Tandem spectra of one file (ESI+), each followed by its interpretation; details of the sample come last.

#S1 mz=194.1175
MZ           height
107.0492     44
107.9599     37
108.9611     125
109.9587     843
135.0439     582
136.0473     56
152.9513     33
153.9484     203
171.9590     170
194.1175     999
Tentative composition C11H16NO2+. Retention time: 0.6 min.

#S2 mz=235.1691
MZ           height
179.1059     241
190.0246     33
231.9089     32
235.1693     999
Ion C15H23O2+, likely [M+H]+ of C15H22O2; structure open. (p = 0.87). Retention time: 0.4 min.
Annotated peaks: m/z 179.1059 C11H15O2+ (C4H8 lost); m/z 235.1693 C15H23O2+ precursor

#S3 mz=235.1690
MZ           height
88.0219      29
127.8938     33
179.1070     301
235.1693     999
Ion C15H23O2+, likely [M+H]+ of C15H22O2; structure open. (p = 0.88). Retention time: 0.1 min.
Annotated peaks: m/z 179.1070 C11H15O2+ (C4H8 lost); m/z 235.1693 C15H23O2+ precursor

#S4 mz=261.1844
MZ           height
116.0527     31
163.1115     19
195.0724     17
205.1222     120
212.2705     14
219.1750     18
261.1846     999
Tentative composition C17H25O2+. (p = 0.75). Retention time: 0.4 min.
Annotated peaks: m/z 163.1115 C11H15O+ (C6H10O lost); m/z 205.1222 C13H17O2+ (C4H8 lost); m/z 219.1750 C15H23O+ (C2H2O lost); m/z 261.1846 C17H25O2+ precursor
Structure candidates for C17H24O2 [M+H]+, most likely first: (6-tert-butyl-1,1-dimethyl-2,3-dihydroinden-4-yl) acetate, CC(=O)Oc1cc(C(C)(C)C)cc2c1CCC2(C)C 0.11; not listed 0.89

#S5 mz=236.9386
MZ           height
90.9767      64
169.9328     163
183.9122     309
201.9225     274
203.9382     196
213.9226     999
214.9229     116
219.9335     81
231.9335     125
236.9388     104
Reads as inorganic or metal-containing ion. (p = 0.80). Retention time: 0.5 min.

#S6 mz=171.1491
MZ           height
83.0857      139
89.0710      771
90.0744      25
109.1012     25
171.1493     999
Ion C9H19N2O+, likely [M+H]+ of C9H18N2O; structure open. (p = 0.88). Retention time: 0.0 min.
Annotated peaks: m/z 83.0857 C6H11+ (C3H8N2O lost); m/z 89.0710 C3H9N2O+ (C6H10 lost); m/z 171.1493 C9H19N2O+ precursor
Structure candidates for C9H18N2O [M+H]+, most likely first: 3-Cyclohexyl-1,1-dimethylurea, CN(C)C(=O)NC1CCCCC1 0.24; 1-Cyclohexyl-3-ethylurea, CCNC(=O)NC1CCCCC1 0.05; not listed 0.71

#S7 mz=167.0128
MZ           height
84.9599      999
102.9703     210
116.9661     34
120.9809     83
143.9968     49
Reads as inorganic or metal-containing ion. (p = 0.80). Retention time: 0.5 min.

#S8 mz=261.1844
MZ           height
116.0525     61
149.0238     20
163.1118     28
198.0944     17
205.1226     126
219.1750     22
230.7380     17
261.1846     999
Ion C17H25O2+, likely [M+H]+ of C17H24O2; structure open. A better scan would help confirm this. (p = 0.73). Retention time: 0.0 min.
Annotated peaks: m/z 163.1118 C11H15O+ (C6H10O lost); m/z 205.1226 C13H17O2+ (C4H8 lost); m/z 219.1750 C15H23O+ (C2H2O lost); m/z 261.1846 C17H25O2+ precursor

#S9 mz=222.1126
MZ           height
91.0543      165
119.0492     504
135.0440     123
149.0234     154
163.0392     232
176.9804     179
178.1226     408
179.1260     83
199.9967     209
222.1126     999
Tentative composition C12H16NO3+. (p = 0.69). Retention time: 0.5 min.
Annotated peaks: m/z 91.0543 C7H7+; m/z 119.0492 C8H7O+; m/z 135.0440 C8H7O2+ (C4H9NO lost); m/z 149.0234 C8H5O3+ (C4H11N lost); m/z 163.0392 C9H7O3+ (C3H9N lost); m/z 178.1226 C11H16NO+ (CO2 lost); m/z 222.1126 C12H16NO3+ precursor

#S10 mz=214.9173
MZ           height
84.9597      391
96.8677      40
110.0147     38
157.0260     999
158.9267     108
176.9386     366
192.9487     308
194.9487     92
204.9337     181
Reads as inorganic or metal-containing ion. (p = 0.80). Retention time: 0.5 min.

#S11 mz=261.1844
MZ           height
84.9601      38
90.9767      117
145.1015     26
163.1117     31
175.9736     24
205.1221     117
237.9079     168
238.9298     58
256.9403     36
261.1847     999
Reads as inorganic or metal-containing ion. (p = 0.80). Retention time: 0.6 min.

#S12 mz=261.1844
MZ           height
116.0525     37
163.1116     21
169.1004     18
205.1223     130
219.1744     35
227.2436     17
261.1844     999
Tentative composition C17H25O2+. (p = 0.81). Retention time: 0.3 min.
Annotated peaks: m/z 163.1116 C11H15O+ (C6H10O lost); m/z 205.1223 C13H17O2+ (C4H8 lost); m/z 219.1744 C15H23O+ (C2H2O lost); m/z 261.1844 C17H25O2+ precursor
Structure candidates for C17H24O2 [M+H]+, most likely first: [4-(2,2,5-trimethylhex-4-en-3-yl)phenyl] acetate, CC(=O)Oc1ccc(C(C=C(C)C)C(C)(C)C)cc1 0.11; not listed 0.89

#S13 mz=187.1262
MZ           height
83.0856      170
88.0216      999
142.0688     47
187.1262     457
Likely 3-cyclohexyl-1,1-dimethylthiourea, CN(C)C(=S)NC1CCCCC1 (C9H18N2S, [M+H]+). (p = 0.75). Retention time: 0.4 min.
Annotated peaks: m/z 83.0856 C6H11+; m/z 88.0216 C3H6NS+ (C6H13N lost); m/z 142.0688 C7H12NS+ (C2H7N lost); m/z 187.1262 C9H19N2S+ precursor
Structure candidates for C9H18N2S [M+H]+, most likely first: 3-cyclohexyl-1,1-dimethylthiourea, CN(C)C(=S)NC1CCCCC1 0.75; not listed 0.25

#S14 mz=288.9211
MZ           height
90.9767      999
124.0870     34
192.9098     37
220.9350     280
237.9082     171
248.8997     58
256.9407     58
Reads as inorganic or metal-containing ion. (p = 0.80). Retention time: 0.6 min.

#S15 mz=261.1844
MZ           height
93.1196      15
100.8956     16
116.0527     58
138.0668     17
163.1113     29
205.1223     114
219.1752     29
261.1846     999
Tentative composition C17H25O2+. (p = 0.72). Retention time: 0.1 min.
Annotated peaks: m/z 138.0668 C8H10O2+•; m/z 163.1113 C11H15O+ (C6H10O lost); m/z 205.1223 C13H17O2+ (C4H8 lost); m/z 219.1752 C15H23O+ (C2H2O lost); m/z 261.1846 C17H25O2+ precursor

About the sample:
Acquired on: Q Exactive
Method: positive mode
Run type: blank
Project: Marine DOM Hawaii K-Bay Survey
Repository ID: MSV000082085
